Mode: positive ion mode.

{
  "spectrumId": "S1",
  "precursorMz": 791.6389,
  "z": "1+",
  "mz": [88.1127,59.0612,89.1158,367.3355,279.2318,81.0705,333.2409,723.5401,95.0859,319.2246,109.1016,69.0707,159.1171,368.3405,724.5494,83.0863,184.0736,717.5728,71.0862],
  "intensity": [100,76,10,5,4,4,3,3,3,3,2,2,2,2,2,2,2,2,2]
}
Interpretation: Fragments with one fitting formula: 88.1127 C5H14N+, 59.0612 C2H7N2+. Retention time: 718 s.

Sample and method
Sample origin: Homo sapiens
Preparation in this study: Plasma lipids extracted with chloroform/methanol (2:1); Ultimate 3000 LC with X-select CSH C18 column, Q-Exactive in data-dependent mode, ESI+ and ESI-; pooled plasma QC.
Material: plasma
Extract: chloroform/methanol (2:1)
Data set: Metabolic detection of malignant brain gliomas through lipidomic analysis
Keywords: Malignant brain gliomas, Lipidomics
MassIVE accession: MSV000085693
